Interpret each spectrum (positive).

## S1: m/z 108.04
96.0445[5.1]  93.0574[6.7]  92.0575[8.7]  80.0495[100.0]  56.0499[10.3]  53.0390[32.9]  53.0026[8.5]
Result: No confident match or formula. Retention time: 9.7 min.

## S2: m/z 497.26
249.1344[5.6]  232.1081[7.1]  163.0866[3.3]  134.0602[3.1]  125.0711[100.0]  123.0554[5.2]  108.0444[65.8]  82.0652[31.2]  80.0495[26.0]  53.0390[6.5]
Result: By mass alone: 125.0711 C6H9N2O+, 123.0554 C6H7N2O+, 108.0444 C6H6NO+, 82.0652 C5H8N+, 80.0495 C5H6N+, 53.0390 C4H5+. Retention time: 9.8 min.

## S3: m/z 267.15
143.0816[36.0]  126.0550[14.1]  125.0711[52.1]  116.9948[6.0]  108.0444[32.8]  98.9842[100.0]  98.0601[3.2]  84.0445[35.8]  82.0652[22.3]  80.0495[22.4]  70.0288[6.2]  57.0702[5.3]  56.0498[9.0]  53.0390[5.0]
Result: By mass alone: 108.0444 C6H6NO+, 84.0445 C4H6NO+, 82.0652 C5H8N+, 80.0495 C5H6N+, 70.0288 C3H4NO+, 57.0702 C4H9+, 56.0498 C3H6N+, 53.0390 C4H5+. Retention time: 9.8 min.

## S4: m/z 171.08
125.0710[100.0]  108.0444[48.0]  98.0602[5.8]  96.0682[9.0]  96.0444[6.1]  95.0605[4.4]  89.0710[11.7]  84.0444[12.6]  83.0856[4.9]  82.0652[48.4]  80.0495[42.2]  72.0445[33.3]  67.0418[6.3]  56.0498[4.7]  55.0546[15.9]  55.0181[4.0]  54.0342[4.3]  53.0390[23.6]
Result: By mass alone: 55.0546 C4H7+, 53.0390 C4H5+. Retention time: 9.8 min.

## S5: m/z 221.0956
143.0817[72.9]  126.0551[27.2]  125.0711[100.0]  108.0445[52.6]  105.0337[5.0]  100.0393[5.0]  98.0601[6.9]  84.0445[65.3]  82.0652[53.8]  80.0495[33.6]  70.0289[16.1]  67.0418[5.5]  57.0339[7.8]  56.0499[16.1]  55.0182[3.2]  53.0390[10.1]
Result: By mass alone: 143.0817 C6H11N2O2+, 100.0393 C4H6NO2+, 98.0601 C5H8NO+, 84.0445 C4H6NO+, 82.0652 C5H8N+, 70.0289 C3H4NO+, 57.0339 C3H5O+, 56.0499 C3H6N+, 53.0390 C4H5+. Retention time: 9.8 min.

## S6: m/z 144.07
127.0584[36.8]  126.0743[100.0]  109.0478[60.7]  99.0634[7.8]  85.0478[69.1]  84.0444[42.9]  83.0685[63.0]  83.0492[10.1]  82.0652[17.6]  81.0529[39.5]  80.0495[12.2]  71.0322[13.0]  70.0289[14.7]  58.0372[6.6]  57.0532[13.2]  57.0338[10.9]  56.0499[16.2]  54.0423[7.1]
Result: By mass alone: 82.0652 C5H8N+. Retention time: 9.8 min.

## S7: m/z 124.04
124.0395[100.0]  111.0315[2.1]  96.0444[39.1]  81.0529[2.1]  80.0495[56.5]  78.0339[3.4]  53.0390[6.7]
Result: By mass alone: 96.0444 C5H6NO+, 80.0495 C5H6N+, 78.0339 C5H4N+, 53.0390 C4H5+. Retention time: 9.8 min.

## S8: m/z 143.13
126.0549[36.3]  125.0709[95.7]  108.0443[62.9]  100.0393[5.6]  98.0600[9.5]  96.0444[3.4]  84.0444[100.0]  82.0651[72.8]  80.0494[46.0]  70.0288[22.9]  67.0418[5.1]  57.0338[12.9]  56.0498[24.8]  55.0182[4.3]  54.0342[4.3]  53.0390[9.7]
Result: By mass alone: 82.0651 C5H8N+, 56.0498 C3H6N+. Retention time: 9.9 min.

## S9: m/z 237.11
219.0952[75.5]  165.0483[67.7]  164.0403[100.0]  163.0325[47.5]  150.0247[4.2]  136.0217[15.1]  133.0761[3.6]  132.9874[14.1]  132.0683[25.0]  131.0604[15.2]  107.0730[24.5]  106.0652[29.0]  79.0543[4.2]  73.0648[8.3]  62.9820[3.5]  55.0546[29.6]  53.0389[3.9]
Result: By mass alone: 131.0604 C8H7N2+, 106.0652 C7H8N+, 73.0648 C4H9O+, 55.0546 C4H7+. Retention time: 9.9 min.

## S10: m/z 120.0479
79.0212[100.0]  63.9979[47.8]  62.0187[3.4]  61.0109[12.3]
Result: Unassigned. Retention time: 9.9 min.

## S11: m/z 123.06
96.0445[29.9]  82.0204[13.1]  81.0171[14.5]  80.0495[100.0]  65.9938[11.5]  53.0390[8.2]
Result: Unassigned. Retention time: 9.9 min.

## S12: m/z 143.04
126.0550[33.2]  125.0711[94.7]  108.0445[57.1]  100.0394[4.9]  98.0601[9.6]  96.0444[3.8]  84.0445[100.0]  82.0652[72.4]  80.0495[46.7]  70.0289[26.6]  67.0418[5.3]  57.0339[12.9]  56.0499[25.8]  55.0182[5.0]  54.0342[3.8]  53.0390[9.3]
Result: By mass alone: 98.0601 C5H8NO+, 84.0445 C4H6NO+, 82.0652 C5H8N+, 80.0495 C5H6N+, 70.0289 C3H4NO+, 56.0499 C3H6N+. Retention time: 9.9 min.

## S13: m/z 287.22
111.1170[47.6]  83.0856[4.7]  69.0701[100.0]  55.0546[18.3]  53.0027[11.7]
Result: By mass alone: 111.1170 C8H15+, 69.0701 C5H9+, 55.0546 C4H7+. Retention time: 9.9 min.

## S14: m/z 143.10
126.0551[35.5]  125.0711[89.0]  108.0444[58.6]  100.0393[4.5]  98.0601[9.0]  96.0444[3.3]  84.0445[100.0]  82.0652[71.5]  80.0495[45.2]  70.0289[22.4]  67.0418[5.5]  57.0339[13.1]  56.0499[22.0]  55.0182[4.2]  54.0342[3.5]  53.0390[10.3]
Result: No annotation. Retention time: 9.9 min.

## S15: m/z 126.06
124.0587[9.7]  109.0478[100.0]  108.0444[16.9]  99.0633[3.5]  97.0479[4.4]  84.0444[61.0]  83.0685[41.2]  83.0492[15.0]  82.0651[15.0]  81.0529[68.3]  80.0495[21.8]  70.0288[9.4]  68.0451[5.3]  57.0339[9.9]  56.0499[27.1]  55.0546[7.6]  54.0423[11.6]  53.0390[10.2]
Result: No annotation. Retention time: 9.9 min.

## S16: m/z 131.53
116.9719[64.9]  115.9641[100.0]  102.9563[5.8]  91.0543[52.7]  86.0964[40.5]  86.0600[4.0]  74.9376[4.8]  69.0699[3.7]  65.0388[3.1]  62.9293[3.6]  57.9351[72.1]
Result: Not annotated. Retention time: 10.0 min.

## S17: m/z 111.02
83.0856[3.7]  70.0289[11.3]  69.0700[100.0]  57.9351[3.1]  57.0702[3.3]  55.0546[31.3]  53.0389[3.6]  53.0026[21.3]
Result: No confident match or formula. Retention time: 10.0 min.

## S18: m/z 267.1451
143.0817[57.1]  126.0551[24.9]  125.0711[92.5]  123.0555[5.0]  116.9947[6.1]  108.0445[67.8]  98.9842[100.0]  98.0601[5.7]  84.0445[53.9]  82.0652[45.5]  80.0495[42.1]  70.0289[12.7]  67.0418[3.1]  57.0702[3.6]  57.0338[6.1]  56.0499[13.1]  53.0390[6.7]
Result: By mass alone: 143.0817 C6H11N2O2+, 126.0551 C6H8NO2+, 125.0711 C6H9N2O+, 108.0445 C6H6NO+, 98.0601 C5H8NO+, 84.0445 C4H6NO+, 82.0652 C5H8N+, 80.0495 C5H6N+, 70.0289 C3H4NO+, 57.0338 C3H5O+, 56.0499 C3H6N+, 53.0390 C4H5+. Retention time: 10.0 min.

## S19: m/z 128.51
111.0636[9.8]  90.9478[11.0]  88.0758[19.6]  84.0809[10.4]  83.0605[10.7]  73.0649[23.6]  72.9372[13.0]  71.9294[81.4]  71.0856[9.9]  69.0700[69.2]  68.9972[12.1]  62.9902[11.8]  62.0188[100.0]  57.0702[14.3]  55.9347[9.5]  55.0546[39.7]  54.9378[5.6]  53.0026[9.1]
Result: No confident match or formula. Retention time: 10.0 min.

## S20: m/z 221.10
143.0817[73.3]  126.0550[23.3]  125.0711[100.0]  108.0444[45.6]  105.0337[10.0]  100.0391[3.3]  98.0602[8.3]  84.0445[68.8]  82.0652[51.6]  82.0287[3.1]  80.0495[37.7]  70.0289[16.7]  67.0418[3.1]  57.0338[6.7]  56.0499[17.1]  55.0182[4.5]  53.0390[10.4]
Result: By mass alone: 143.0817 C6H11N2O2+, 126.0550 C6H8NO2+, 125.0711 C6H9N2O+, 108.0444 C6H6NO+, 98.0602 C5H8NO+, 84.0445 C4H6NO+, 82.0652 C5H8N+, 80.0495 C5H6N+, 70.0289 C3H4NO+, 57.0338 C3H5O+, 56.0499 C3H6N+, 53.0390 C4H5+. Retention time: 10.0 min.

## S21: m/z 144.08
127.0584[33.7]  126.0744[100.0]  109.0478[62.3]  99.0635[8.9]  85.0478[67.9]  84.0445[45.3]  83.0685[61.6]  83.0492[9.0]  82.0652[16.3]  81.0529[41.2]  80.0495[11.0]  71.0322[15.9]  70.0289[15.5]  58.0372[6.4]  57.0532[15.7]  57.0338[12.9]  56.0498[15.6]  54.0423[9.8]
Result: By mass alone: 83.0492 C5H7O+, 82.0652 C5H8N+, 80.0495 C5H6N+, 56.0498 C3H6N+. Retention time: 10.0 min.

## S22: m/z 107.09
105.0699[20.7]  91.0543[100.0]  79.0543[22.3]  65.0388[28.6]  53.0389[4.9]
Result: Unassigned. Retention time: 10.0 min.

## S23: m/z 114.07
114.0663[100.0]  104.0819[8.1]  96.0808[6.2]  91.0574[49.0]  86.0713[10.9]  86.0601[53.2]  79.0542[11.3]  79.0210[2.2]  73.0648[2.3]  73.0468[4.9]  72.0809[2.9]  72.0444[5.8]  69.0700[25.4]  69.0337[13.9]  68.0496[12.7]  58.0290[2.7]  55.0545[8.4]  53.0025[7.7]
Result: No annotation. Retention time: 10.0 min.

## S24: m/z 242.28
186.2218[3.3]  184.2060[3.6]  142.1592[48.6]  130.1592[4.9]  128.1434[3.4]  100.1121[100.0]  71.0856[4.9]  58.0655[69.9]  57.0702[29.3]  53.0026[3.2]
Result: Unassigned. Retention time: 10.0 min.

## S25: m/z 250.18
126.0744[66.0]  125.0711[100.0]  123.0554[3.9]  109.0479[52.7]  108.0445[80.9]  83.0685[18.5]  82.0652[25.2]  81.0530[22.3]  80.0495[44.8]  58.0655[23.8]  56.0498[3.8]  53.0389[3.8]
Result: By mass alone: 108.0445 C6H6NO+, 82.0652 C5H8N+, 80.0495 C5H6N+, 58.0655 C3H8N+. Retention time: 10.0 min.

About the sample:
Mass spectrometer: Q Exactive
Sample metadata: method: MS/MS fragmentation, positive mode; material: metabolite standard mixture 3 (sugars, organic acids, phosphates, nucleotides); run type: standard
Data set: Glasgow Polyomics Metabolite Standards (mainly amino acid, sugar, nucleotide, and TCA cycle metabolism) measured with pHILIC and HILIC gradients
MassIVE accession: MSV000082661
